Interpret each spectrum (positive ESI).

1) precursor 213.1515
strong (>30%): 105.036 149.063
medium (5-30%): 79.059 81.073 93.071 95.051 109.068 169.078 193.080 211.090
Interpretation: Best ion formula, uncertain: C12H21O3+. This scan alone may not settle the call. Some main peaks are unassigned, so the spectrum may be mixed. Elutes at 4.7 min.

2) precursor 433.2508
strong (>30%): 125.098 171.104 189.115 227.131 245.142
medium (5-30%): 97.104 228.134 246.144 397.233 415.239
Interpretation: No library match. No formula scored well. Losses from the precursor: H2O to 415.239, 2 H2O to 397.233. Low-mass fragments fit 125.098 C8H13O+. Elutes at 4.8 min.

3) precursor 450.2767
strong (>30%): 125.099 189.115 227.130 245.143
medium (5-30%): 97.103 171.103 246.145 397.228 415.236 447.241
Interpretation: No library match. Candidate ion formulas, none certain: C27H36N3O3+ (score 0.17, explains 74%). Losses from the precursor: H2O + NH3 to 415.236. Low-mass fragments fit 97.103 C7H13+. Elutes at 4.8 min.

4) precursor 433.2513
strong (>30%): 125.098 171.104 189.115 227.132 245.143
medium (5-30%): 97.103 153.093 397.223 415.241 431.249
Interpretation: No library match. No formula scored well. Losses from the precursor: H2O to 415.241. Low-mass fragments fit 97.103 C7H13+. Elutes at 4.8 min.

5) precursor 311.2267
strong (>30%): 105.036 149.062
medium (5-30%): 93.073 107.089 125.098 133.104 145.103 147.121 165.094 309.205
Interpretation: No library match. No formula scored well. Low-mass fragments fit 125.098 C8H13O+. Elutes at 4.9 min.

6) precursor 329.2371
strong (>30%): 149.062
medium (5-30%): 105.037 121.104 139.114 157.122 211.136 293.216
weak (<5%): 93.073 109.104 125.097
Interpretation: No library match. No formula scored well. Losses from the precursor: 2 H2O to 293.216. Low-mass fragments fit 139.114 C9H15O+. Elutes at 4.9 min.

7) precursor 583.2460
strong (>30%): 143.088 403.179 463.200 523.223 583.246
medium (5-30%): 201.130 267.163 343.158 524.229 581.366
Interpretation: Best ion formula, uncertain: C28H39O13+. This scan alone may not settle the call. Confidence 0.65. Elutes at 5.0 min.

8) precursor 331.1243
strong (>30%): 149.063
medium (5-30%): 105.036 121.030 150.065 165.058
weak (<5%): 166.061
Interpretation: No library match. Candidate ion formulas, none certain: C16H19N4O2S+ (score 0.18, explains 96%). Elutes at 5.2 min.

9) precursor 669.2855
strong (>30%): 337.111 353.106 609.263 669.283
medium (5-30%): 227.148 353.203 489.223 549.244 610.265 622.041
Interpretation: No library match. No formula scored well. Losses from the precursor: C2H4O2 to 609.263, C6H12O6 to 489.223. Elutes at 5.3 min.

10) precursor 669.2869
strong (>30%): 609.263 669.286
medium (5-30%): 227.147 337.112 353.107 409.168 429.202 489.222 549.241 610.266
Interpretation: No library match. No formula scored well. Losses from the precursor: C2H4O2 to 609.263, C6H12O6 to 489.222. Elutes at 5.4 min.

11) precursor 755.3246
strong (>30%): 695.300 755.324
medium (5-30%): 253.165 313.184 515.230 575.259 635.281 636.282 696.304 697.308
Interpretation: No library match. No formula scored well. Losses from the precursor: C2H4O2 to 695.300, C6H12O6 to 575.259. Elutes at 5.5 min.

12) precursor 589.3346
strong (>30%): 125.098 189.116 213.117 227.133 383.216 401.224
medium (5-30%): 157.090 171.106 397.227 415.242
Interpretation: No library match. No formula scored well. Elutes at 5.6 min.

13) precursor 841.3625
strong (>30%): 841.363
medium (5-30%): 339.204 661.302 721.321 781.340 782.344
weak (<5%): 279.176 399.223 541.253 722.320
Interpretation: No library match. No formula scored well. Losses from the precursor: C2H4O2 to 781.340, C6H12O6 to 661.302. Elutes at 5.7 min.

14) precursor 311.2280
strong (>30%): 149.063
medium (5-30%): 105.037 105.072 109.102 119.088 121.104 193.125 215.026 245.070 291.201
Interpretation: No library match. No formula scored well. Low-mass fragments fit 109.102 C8H13+. Elutes at 5.7 min.

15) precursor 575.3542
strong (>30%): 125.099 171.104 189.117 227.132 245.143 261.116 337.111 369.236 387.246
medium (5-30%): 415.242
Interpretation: Best ion formula, uncertain: C28H51N2O10+. This spectrum alone may not be enough to confirm it. Confidence 0.56. Elutes at 5.7 min.

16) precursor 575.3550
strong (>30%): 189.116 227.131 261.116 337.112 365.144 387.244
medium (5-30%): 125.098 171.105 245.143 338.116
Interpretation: Best ion formula, uncertain: C28H51N2O10+. This spectrum alone may not be enough to confirm it. Confidence 0.52. Elutes at 5.8 min.

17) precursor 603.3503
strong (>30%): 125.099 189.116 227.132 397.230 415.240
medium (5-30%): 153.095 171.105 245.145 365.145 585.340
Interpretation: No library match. No formula scored well. Losses from the precursor: H2O to 585.340. Elutes at 5.8 min.

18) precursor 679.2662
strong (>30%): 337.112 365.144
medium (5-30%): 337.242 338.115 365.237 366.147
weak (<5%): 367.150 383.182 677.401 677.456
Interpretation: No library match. Candidate ion formulas, none certain: C33H43O15+ (score 0.12, explains 90%). Elutes at 6.3 min.

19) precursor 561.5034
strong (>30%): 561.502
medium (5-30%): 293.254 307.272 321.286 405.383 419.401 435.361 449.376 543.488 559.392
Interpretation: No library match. Candidate ion formulas, none certain: C35H65N2O3+ (score 0.09, explains 63%). Elutes at 6.8 min.

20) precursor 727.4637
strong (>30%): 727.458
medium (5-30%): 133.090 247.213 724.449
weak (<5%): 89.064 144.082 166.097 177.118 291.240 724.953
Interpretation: Best ion formula, uncertain: C37H68NaO12+. Another ion of the same compound would help confirm this. Elutes at 6.9 min.

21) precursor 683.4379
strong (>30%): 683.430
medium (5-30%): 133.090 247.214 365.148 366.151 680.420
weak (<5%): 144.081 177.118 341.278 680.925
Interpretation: Best ion formula, uncertain: C35H64NaO11+. This scan alone may not settle the call. Elutes at 6.9 min.

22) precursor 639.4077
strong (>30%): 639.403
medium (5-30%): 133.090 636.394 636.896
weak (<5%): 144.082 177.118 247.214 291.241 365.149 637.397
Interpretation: Best ion formula, uncertain: C33H60NaO10+. This scan alone may not settle the call. Elutes at 6.9 min.

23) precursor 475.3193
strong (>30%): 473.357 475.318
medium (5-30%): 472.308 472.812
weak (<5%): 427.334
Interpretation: Best ion formula, uncertain: C27H43N2O5+. This spectrum alone may not be enough to confirm it. Elutes at 7.1 min.

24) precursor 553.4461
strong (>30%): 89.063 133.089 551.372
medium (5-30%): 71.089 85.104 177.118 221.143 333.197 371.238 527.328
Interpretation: Best ion formula, uncertain: C28H61N2O8+. Another ion of the same compound would help confirm this. Some main peaks are unassigned, so the spectrum may be mixed. Elutes at 7.2 min.

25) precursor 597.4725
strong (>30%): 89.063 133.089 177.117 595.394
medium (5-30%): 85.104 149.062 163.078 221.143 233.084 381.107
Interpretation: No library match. No formula scored well. Elutes at 7.3 min.

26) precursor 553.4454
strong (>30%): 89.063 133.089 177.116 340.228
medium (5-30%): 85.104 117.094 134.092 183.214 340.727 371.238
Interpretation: Best ion formula, uncertain: C28H61N2O8+. Another ion of the same compound would help confirm this. Confidence 0.86. Elutes at 7.4 min.

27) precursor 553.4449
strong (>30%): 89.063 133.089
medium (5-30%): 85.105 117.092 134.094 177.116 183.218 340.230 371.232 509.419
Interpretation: Best ion formula, uncertain: C28H61N2O8+. Another ion of the same compound would help confirm this. Confidence 0.89. Elutes at 7.5 min.

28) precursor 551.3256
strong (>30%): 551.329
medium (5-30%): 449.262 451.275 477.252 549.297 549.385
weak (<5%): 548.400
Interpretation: C33H44FN2O4+; most likely C33H43FN2O4 as [M+H]+. No structure assigned. This scan alone may not settle the call. Confidence 0.70. Elutes at 8.4 min.
Candidates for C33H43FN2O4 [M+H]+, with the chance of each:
  Cc1nc2c(cc(C3CCC(C)(C)CC3)n2C)c(-c2cc(F)c3c(c2C)CCCO3)c1C(OC(C)(C)C)C(=O)O (0.27)
  none of these (0.73)

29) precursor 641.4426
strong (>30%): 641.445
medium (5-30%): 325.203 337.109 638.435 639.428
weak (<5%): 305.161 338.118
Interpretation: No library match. Candidate ion formulas, none certain: C39H61O7+ (score 0.11, explains 84%). Elutes at 8.5 min.

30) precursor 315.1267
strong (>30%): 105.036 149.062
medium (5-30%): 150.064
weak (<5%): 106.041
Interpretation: Likely Diethylene glycol dibenzoate, O=C(OCCOCCOC(=O)c1ccccc1)c1ccccc1 or a close isomer (C18H18O5, [M+H]+). Confidence 0.89. Elutes at 8.6 min.
Candidates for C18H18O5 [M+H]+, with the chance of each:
  Diethylene glycol dibenzoate, O=C(OCCOCCOC(=O)c1ccccc1)c1ccccc1 (0.45)
  none of these (0.55)

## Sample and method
Source: Homo sapiens
Acquired on: maXis
Study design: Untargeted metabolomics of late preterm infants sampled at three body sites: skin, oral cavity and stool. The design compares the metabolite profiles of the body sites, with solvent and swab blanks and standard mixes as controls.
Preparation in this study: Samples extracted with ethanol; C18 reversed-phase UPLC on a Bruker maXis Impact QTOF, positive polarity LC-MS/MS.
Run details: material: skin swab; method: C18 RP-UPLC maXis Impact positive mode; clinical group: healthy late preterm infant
